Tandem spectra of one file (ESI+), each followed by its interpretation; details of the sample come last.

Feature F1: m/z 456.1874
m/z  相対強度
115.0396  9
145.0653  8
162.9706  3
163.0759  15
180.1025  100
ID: Ranked ion formulas (unconfirmed): C21H30NO10+ (89% of fragment height). If right, neutral C21H26O10, [M+NH4]+. Under C21H30NO10+: fragment formulas: 180.1025 C10H14NO2+, 163.0759 C10H11O2+, 145.0653 C10H9O+, 115.0396 C5H7O3+. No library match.

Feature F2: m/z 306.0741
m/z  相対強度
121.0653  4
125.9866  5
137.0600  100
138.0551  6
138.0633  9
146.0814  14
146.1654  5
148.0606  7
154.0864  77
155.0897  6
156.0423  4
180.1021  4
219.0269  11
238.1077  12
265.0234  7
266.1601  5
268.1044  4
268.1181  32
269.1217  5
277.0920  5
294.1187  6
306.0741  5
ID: C13H17KNO5+; most likely C13H17NO5 as [M+K]+. No structure assigned. This ion alone may not settle the call.
Peak assignments: 306.0741 = precursor; 238.1077 = C12H16NO4+ (loss of CHKO); 154.0864 = C8H12NO2+; 148.0606 = C5H10NO4+; 146.0814 = C6H12NO3+; 138.0551 = C7H8NO2+; 137.0600 = C8H9O2+

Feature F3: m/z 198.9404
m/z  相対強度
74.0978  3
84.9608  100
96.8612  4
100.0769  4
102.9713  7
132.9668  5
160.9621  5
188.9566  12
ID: Likely inorganic or metal-containing ion.

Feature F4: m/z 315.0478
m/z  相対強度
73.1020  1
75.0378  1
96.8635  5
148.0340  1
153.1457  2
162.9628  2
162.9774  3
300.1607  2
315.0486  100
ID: The ion is C11H16KO8+. This ion alone may not settle the call.

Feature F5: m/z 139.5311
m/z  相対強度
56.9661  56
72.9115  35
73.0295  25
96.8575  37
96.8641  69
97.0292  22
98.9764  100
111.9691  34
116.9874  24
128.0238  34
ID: No formula scored well. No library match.

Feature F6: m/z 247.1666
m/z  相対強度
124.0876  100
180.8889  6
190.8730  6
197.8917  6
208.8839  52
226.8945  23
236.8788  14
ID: Best ion formula, uncertain: C12H19N6+. This spectrum alone may not be enough to confirm it.
Peak assignments: 124.0876 = C6H10N3+

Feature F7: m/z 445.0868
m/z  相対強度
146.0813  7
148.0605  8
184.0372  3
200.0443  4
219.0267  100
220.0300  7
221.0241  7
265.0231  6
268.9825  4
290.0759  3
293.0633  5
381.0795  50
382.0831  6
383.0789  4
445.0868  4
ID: Low-mass fragments fit 146.0813 C6H12NO3+. Ranked ion formulas (unconfirmed): C18H19F2N2O7S+ (94% of fragment height). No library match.

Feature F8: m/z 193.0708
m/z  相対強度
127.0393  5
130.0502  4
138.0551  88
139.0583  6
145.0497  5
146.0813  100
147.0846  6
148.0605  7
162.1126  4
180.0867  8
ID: The ion is C7H13O6+. This scan alone may not settle the call. Some main peaks are unassigned, so the spectrum may be mixed.

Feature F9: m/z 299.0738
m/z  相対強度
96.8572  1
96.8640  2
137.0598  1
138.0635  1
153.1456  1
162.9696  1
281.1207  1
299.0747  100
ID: The ion is C11H16NaO8+. This ion alone may not settle the call.

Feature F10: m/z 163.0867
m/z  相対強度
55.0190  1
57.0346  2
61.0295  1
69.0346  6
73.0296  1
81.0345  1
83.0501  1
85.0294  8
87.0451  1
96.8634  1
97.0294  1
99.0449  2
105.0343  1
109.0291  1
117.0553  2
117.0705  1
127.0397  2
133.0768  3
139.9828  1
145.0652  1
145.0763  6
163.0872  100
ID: C9H11N2O+; most likely C9H10N2O as [M+H]+. No structure assigned.

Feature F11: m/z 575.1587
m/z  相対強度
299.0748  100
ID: Best ion formula, uncertain: C22H32NaO16+.
Peak assignments: 299.0748 = C11H16NaO8+

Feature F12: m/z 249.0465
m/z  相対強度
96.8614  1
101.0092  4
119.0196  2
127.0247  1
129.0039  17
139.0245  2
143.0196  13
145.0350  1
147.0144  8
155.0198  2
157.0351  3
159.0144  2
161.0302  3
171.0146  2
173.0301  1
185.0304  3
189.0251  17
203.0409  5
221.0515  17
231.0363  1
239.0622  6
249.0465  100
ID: Mass differences fit CO to 221.0515, CH2O2 to 203.0409, C2H4O2 to 189.0251, CH2O2 + H2O to 185.0304. No formula scored well. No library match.

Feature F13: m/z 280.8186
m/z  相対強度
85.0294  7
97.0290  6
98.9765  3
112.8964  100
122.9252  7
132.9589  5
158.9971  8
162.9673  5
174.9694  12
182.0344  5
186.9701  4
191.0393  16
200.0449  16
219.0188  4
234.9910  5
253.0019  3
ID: No formula scored well. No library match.

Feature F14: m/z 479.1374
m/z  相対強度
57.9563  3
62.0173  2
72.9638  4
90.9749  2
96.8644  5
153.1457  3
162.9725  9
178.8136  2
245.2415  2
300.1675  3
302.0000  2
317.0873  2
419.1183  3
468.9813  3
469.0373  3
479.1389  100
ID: The ion is C17H28NaO14+. This ion alone may not settle the call.

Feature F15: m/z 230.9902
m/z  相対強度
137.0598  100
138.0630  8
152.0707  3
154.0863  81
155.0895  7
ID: The ion is C6H8KO7+. This ion alone may not settle the call. Some main peaks are unassigned, so the spectrum may be mixed.

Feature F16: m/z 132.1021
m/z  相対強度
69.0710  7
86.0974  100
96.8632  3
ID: [M+H]+ of C6H13NO2; a weak lead is Isoleucine, CCC(C)C(N)C(=O)O or something close to it.
Peak assignments: 86.0974 = C5H12N+ (loss of CH2O2); 69.0710 = C5H9+ (loss of CH5NO2)
Possible structures for C6H13NO2 [M+H]+ (probability): Isoleucine, CCC(C)C(N)C(=O)O: 0.53; Leucine, CC(C)CC(N)C(=O)O: 0.09; Norleucine, CCCCC(N)C(=O)O: 0.03; none of these: 0.35

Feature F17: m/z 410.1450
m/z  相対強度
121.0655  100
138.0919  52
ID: Best ion formula, uncertain: C19H24NO9+.
Peak assignments: 121.0655 = C8H9O+

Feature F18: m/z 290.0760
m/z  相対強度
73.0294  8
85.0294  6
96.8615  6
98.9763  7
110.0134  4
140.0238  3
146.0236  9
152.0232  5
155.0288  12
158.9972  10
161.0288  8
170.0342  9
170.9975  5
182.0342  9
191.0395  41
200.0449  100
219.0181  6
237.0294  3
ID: Low-mass fragments fit 85.0294 C4H5O2+, 73.0294 C3H5O2+. No formula scored well. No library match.

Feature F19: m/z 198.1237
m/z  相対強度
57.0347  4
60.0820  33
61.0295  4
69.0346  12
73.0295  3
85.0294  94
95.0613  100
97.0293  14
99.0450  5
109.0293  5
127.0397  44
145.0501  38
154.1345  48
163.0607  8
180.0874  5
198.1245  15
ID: Mass differences fit CO2 to 154.1345. Low-mass fragments fit 154.1345 C8H16N3+, 127.0397 C6H7O3+, 99.0450 C5H7O2+, 97.0293 C5H5O2+, 95.0613 C5H7N2+, 85.0294 C4H5O2+, 69.0346 C4H5O+. Ranked ion formulas (unconfirmed): C9H16N3O2+ (56% of fragment height). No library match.

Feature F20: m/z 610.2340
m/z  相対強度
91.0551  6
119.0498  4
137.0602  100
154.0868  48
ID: Best ion formula, uncertain: C25H40NO16+.
Peak assignments: 154.0868 = C8H12NO2+; 137.0602 = C8H9O2+; 91.0551 = C7H7+

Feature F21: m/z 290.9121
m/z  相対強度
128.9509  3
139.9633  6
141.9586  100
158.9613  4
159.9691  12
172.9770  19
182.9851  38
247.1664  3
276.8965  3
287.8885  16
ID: Likely inorganic or metal-containing ion.

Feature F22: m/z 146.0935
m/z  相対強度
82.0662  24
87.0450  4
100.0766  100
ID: Low-mass fragments fit 100.0766 C5H10NO+, 82.0662 C5H8N+. No formula scored well. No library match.
